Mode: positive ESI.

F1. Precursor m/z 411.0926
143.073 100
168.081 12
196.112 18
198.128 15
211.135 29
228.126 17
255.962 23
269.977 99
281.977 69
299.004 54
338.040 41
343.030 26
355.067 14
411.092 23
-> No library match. Ranked ion formulas (unconfirmed): C22H20ClN2O2S+, score 0.81. If right, neutral C22H19ClN2O2S, [M+H]+. Assuming C22H20ClN2O2S+: fragment formulas: 355.067 C19H16ClN2OS+, 343.030 C17H12ClN2O2S+, 338.040 C19H13ClNOS+, 299.004 C15H8ClN2OS+, 198.128 C14H16N+, 196.112 C14H14N+, 168.081 C12H10N+. Neutral losses: C5H8 to 343.030. It comes off at 306 s.

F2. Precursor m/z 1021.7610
229.049 3
419.313 16 C24H44NaO4+
435.308 100
495.916 3
522.301 7
522.376 93
862.563 4
864.742 4
-> Best ion formula, uncertain: C56H106N2NaO12+. It comes off at 327 s.

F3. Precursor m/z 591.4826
81.070 65 C6H9+
83.086 51 C6H11+
95.086 73 C7H11+
97.101 66 C7H13+
109.101 52 C8H13+
111.117 36 C8H15+
121.101 14 C9H13+
123.117 32 C9H15+
125.132 12 C9H17+
135.117 9 C10H15+
137.132 16 C10H17+
387.398 48
405.409 100
423.420 17 C28H55O2+
-> C33H67O8+; most likely C33H66O8 as [M+H]+. No structure assigned. Class: Fatty Acyls. It comes off at 367 s.
Structure candidates for C33H66O8 [M+H]+, most likely first: CC(O)CC(O)CCCCCCCCCCCCCCCCCCCCCC(O)CCOC1OCC(O)C(O)C1O (in silico): 0.13 | not listed: 0.87

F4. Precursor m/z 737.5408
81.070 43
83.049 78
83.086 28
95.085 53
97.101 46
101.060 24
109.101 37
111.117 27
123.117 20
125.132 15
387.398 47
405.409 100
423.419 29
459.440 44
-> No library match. Ranked ion formulas (unconfirmed): C39H77O12+, score 0.76. If right, neutral C39H76O12, [M+H]+. Assuming C39H77O12+: peaks explained: 459.440 C28H59O4+, 423.419 C28H55O2+, 405.409 C28H53O+, 387.398 C28H51+, 125.132 C9H17+, 123.117 C9H15+, 111.117 C8H15+, 109.101 C8H13+, 101.060 C5H9O2+, 97.101 C7H13+, 95.085 C7H11+, 83.086 C6H11+, 83.049 C5H7O+, 81.070 C6H9+. It comes off at 343 s.

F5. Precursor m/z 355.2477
81.070 21 C6H9+
93.070 28 C7H9+
95.086 15 C7H11+
97.028 21 C5H5O2+
111.044 14 C6H7O2+
121.065 12 C8H9O+
121.101 16 C9H13+
131.086 18 C10H11+
149.097 16 C10H13O+
153.091 19 C9H13O2+
165.127 15 C11H17O+
181.122 100 C11H17O2+
305.211 31 C19H29O3+ loss of CH6O2
321.243 20
-> C20H35O5+; most likely C20H34O5 as [M+H]+. No structure assigned. It comes off at 323 s.

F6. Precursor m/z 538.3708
114.089 1
140.068 51 C5H11NNaO2+
417.297 100 C24H42NaO4+
421.293 4
435.307 13 C24H44NaO5+
451.302 14 C24H44NaO6+ loss of C4H9NO
538.371 30 C28H53NNaO7+ precursor
-> Best ion formula, uncertain: C28H53NNaO7+. A better scan would help confirm this. It comes off at 321 s.

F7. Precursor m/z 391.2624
93.070 16 C7H9+
95.049 15 C6H7O+
119.086 29 C9H11+
121.065 14 C8H9O+
133.065 74 C9H9O+
133.101 21 C10H13+
137.096 16 C9H13O+
145.101 18 C11H13+
147.080 13 C10H11O+
147.117 15 C11H15+
149.023 100
157.101 18 C12H13+
161.096 16 C11H13O+
203.143 27 C14H19O+
-> Best ion formula, uncertain: C27H35O2+. It comes off at 409 s.
Structure candidates for C27H34O2 [M+H]+, most likely first: CC(C=CC=O)=CC=CC=C(C)C=CC=C(C)C=CC1=C(C)C(=O)CCC1(C)C (in silico): 0.21 | not listed: 0.79

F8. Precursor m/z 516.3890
81.070 3
83.086 2
84.081 2
95.085 3
97.101 2
100.076 7 C5H10NO+
118.086 33 C5H12NO2+
160.097 2
216.123 4
252.144 100 C10H22NO6+
436.378 5 C27H50NO3+ loss of CH4O4
454.389 9 C27H52NO4+ loss of CH2O3
498.378 50 C28H52NO6+ loss of H2O
516.389 99 C28H54NO7+ precursor
-> Tentatively LDGCC 18:1, CCCCCCCCC=CCCCCCCCC(=O)OCC(O)COC(OCC[N+](C)(C)C)C(=O)[O-] or a related isomer (C28H53NO7, [M+H]+). It comes off at 321 s.
Structure candidates for C28H53NO7 [M+H]+, most likely first: LDGCC 18:1, CCCCCCCCC=CCCCCCCCC(=O)OCC(O)COC(OCC[N+](C)(C)C)C(=O)[O-]: 0.28 | not listed: 0.72

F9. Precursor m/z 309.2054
81.070 8 C6H9+
95.086 8 C7H11+
109.101 7 C8H13+
111.044 14 C6H7O2+
121.101 9 C9H13+
135.117 7 C10H15+
137.060 100 C8H9O2+
147.117 13 C11H15+
149.133 9 C11H17+
203.179 10 C15H23+
231.174 16 C16H23O+ loss of C2H6O3
249.184 11
277.180 70 C17H25O3+ loss of CH4O
295.189 14 C17H27O4+ loss of CH2
-> C18H29O4+; most likely C18H28O4 as [M+H]+. No structure assigned. It comes off at 332 s.

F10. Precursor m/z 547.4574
81.070 57 C6H9+
83.086 65 C6H11+
85.101 17 C6H13+
95.086 63 C7H11+
97.101 100 C7H13+
109.101 45 C8H13+
111.117 59 C8H15+
123.117 34 C9H15+
125.132 25 C9H17+
137.132 19 C10H17+
151.148 10 C11H19+
361.383 16
379.393 62 C26H51O+
511.360 10
-> Best ion formula, uncertain: C31H63O7+. It comes off at 402 s.

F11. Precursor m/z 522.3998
75.044 33 C3H7O2+
81.070 7 C6H9+
83.086 57 C6H11+
85.028 3
85.101 19 C6H13+
91.039 3
93.055 46 C3H9O3+
95.085 5 C7H11+
97.101 100 C7H13+
111.117 58 C8H15+
125.132 24 C9H17+
139.148 7 C10H19+
153.163 4
343.320 9 C21H43O3+
-> Tentatively the lipid MGMG O-18:1 (C27H52O8, [M+NH4]+). It comes off at 344 s.

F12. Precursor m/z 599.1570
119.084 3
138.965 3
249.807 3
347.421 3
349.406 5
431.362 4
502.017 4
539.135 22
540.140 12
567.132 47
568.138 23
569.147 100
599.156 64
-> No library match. Formula: undetermined. Neutral losses: CH2O to 569.147, CH4O to 567.132, C2H4O2 to 539.135. It comes off at 316 s.

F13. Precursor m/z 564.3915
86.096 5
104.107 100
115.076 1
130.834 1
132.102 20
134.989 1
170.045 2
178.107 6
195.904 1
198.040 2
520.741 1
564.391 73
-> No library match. Ranked ion formulas (unconfirmed): C32H54NO7+, score 0.24. Fragments with one fitting formula: 132.102 C6H14NO2+, 104.107 C5H14NO+, 86.096 C5H12N+. Possible markers: 104.107 (choline). It comes off at 304 s.

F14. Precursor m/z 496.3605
393.297 23 C22H42NaO4+
409.292 100 C22H42NaO5+ loss of C4H9NO
437.287 2
496.360 43 C26H51NNaO6+ precursor
-> Best ion formula, uncertain: C26H51NNaO6+. A better scan would help confirm this. It comes off at 315 s.

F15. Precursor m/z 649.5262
81.070 64 C6H9+
83.086 46 C6H11+
95.086 74 C7H11+
97.101 90 C7H13+
107.085 8 C8H11+
109.101 71 C8H13+
111.117 36 C8H15+
123.117 29 C9H15+
125.133 11 C9H17+
135.117 9 C10H15+
137.132 24 C10H17+
415.430 50
433.441 100
451.450 16 C30H59O2+
-> Ion formula C36H73O9+; adduct and structure open. Class: Fatty Acyls. It comes off at 393 s.

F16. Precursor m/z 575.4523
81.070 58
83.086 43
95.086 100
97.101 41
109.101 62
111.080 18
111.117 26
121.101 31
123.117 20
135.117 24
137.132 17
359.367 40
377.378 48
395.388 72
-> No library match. Ranked ion formulas (unconfirmed): C32H63O8+, score 0.80. If right, neutral C32H62O8, [M+H]+. Assuming C32H63O8+: assigned ions: 395.388 C26H51O2+, 377.378 C26H49O+, 137.132 C10H17+, 135.117 C10H15+, 123.117 C9H15+, 121.101 C9H13+, 111.117 C8H15+, 111.080 C7H11O+, 109.101 C8H13+, 97.101 C7H13+, 95.086 C7H11+, 83.086 C6H11+, 81.070 C6H9+. Neutral losses: C6H12O6 to 395.388. It comes off at 381 s.

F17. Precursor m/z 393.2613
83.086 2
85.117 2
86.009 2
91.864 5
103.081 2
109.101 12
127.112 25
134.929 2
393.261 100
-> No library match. Ranked ion formulas (unconfirmed): C21H38NaO5+, score 0.10. Fragments with one fitting formula: 127.112 C8H15O+, 109.101 C8H13+, 83.086 C6H11+. It comes off at 309 s.

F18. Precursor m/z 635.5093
81.070 65 C6H9+
83.086 45 C6H11+
95.086 80 C7H11+
97.101 74 C7H13+
109.101 55 C8H13+
111.117 31 C8H15+
121.101 11 C9H13+
123.117 32 C9H15+
125.132 13 C9H17+
135.117 14 C10H15+
137.132 20 C10H17+
387.398 50
405.409 100
423.420 17 C28H55O2+
-> Best ion formula, uncertain: C35H71O9+. It comes off at 375 s.

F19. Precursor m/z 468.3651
187.047 2
227.252 1
365.257 2
365.303 31 C21H42NaO3+
381.297 100 C21H42NaO4+ loss of C4H9NO
457.209 1
468.364 36 C25H51NNaO5+ precursor
-> Best ion formula, uncertain: C25H51NNaO5+. A better scan would help confirm this. It comes off at 308 s.

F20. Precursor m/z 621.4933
81.070 66 C6H9+
83.086 52 C6H11+
95.085 76 C7H11+
97.101 65 C7H13+
109.101 55 C8H13+
111.117 36 C8H15+
121.101 12 C9H13+
123.117 32 C9H15+
125.132 14 C9H17+
135.117 13 C10H15+
137.132 18 C10H17+
387.398 50
405.409 100
423.419 18 C28H55O2+
-> Ion formula C34H69O9+; adduct and structure open. Class: Fatty Acyls. It comes off at 340 s.

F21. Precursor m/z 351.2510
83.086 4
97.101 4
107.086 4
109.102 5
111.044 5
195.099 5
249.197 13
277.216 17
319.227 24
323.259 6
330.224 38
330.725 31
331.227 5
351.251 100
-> Best ion formula, uncertain: C19H36NaO4+. This ion alone may not settle the call. It comes off at 338 s.

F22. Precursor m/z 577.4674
81.070 58 C6H9+
83.086 66 C6H11+
85.101 14 C6H13+
95.086 63 C7H11+
97.101 100 C7H13+
109.101 45 C8H13+
111.117 53 C8H15+
123.117 28 C9H15+
125.132 22 C9H17+
137.132 16 C10H17+
139.148 7 C10H19+
151.148 8 C11H19+
361.383 14
379.394 52 C26H51O+
-> [M+H]+ of C32H64O8; probably CC(O)CCCCCCCCCCCCCCCCCCCCCC(O)CCOC1OC(CO)C(O)C(O)C1O or a near isomer. Class: Fatty Acyls. It comes off at 365 s.
Structure candidates for C32H64O8 [M+H]+, most likely first: CC(O)CCCCCCCCCCCCCCCCCCCCCC(O)CCOC1OC(CO)C(O)C(O)C1O: 0.77 | not listed: 0.23

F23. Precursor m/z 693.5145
81.070 44 C6H9+
83.086 54 C6H11+
85.101 12 C6H13+
95.086 54 C7H11+
97.101 86 C7H13+
109.101 37 C8H13+
111.117 49 C8H15+
123.117 26 C9H15+
125.132 26 C9H17+
137.132 17 C10H17+
151.148 10 C11H19+
361.383 22 C26H49+
379.393 100 C26H51O+
415.414 10 C26H55O3+
-> Best ion formula, uncertain: C37H73O11+. It comes off at 372 s.

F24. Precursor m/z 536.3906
75.044 2
83.086 3
85.101 2
93.055 5 C3H9O3+
97.101 7 C7H13+
111.117 3
125.132 1
132.932 1
133.131 2
174.149 2
433.328 19 C25H46NaO4+
449.323 100 C25H46NaO5+ loss of C4H9NO
477.320 2
536.392 44 C29H55NNaO6+ precursor
-> Best ion formula, uncertain: C29H55NNaO6+. A better scan would help confirm this. It comes off at 348 s.

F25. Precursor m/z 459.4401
81.070 78 C6H9+
83.086 52 C6H11+
95.086 100 C7H11+
97.101 64 C7H13+
109.101 58 C8H13+
111.117 33 C8H15+
121.101 15 C9H13+
123.117 37 C9H15+
125.132 12 C9H17+
135.117 12 C10H15+
137.132 17 C10H17+
149.132 8 C11H17+
387.398 32 C28H51+ loss of H8O4
405.409 65 C28H53O+ loss of 3 H2O
-> Tentatively octacosane-1,3,25,27-tetrol, CC(O)CC(O)CCCCCCCCCCCCCCCCCCCCCC(O)CCO or a related isomer (C28H58O4, [M+H]+). Class: Fatty Acyls. It comes off at 368 s.
Structure candidates for C28H58O4 [M+H]+, most likely first: octacosane-1,3,25,27-tetrol, CC(O)CC(O)CCCCCCCCCCCCCCCCCCCCCC(O)CCO: 0.26 | OCCCC(O)CCCCCCCCCCCCCCCCCCCCCC(O)CCO (in silico): 0.03 | not listed: 0.71

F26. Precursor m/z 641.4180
107.086 48 C8H11+
119.086 55 C9H11+
121.101 56 C9H13+
143.085 44 C11H11+
145.101 45 C11H13+
157.101 63 C12H13+
159.117 48 C12H15+
165.091 56 C10H13O2+
171.117 44 C13H15+
203.143 62 C14H19O+
215.143 54 C15H19O+
221.153 83 C14H21O2+
549.357 100 C35H49O5+ loss of C7H8
641.419 100 C42H57O5+ precursor
-> Ion formula C42H57O5+; adduct and structure open. Class: Prenol lipids. It comes off at 311 s.
Structure candidates for C42H58O6 [M+H-H2O]+, most likely first: Fucoxanthin, CC(=O)OC1CC(C)(C)C(=C=CC(C)=CC=CC(C)=CC=CC=C(C)C=CC=C(C)C(=O)CC23OC2(C)CC(O)CC3(C)C)C(C)(O)C1: 0.23 | not listed: 0.77

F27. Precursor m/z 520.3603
176.917 1
195.099 1
228.181 1
387.663 1
388.223 1
417.297 24 C24H42NaO4+
433.292 100 C24H42NaO5+ loss of C4H9NO
461.288 4 C25H42NaO6+ loss of C3H9N
520.360 47 C28H51NNaO6+ precursor
-> Best ion formula, uncertain: C28H51NNaO6+. A better scan would help confirm this. It comes off at 305 s.

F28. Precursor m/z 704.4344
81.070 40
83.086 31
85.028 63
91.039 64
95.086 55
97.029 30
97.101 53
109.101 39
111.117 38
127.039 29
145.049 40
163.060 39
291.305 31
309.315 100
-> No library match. Ranked ion formulas (unconfirmed): C32H67NO13P+, score 0.17; C37H63NNaO10+, score 0.08. Fragments with one fitting formula: 127.039 C6H7O3+, 111.117 C8H15+, 109.101 C8H13+, 97.101 C7H13+, 97.029 C5H5O2+, 95.086 C7H11+, 91.039 C3H7O3+, 85.028 C4H5O2+, 83.086 C6H11+, 81.070 C6H9+. It comes off at 354 s.

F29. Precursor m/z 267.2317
81.070 59 C6H9+
83.086 38 C6H11+
93.070 21 C7H9+
95.086 75 C7H11+
97.101 32 C7H13+
109.101 41 C8H13+
119.086 33 C9H11+
121.101 36 C9H13+
133.101 45 C10H13+
135.117 31 C10H15+
147.117 31
161.132 33
217.195 100 C16H25+ loss of CH6O2
235.206 52 C16H27O+ loss of CH4O
-> Ion formula C17H31O2+; adduct and structure open. It comes off at 339 s.

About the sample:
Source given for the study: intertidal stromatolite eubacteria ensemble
MS platform: Q Exactive
Preparation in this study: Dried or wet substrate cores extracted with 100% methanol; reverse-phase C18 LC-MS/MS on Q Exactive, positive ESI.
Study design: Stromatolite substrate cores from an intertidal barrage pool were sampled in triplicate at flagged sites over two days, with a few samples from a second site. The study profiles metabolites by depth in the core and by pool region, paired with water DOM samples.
This injection: extract: methanol (100%); core depth: top; material: stromatolite substrate core; method: C18 reverse phase, positive ESI, Q Exactive
Dataset: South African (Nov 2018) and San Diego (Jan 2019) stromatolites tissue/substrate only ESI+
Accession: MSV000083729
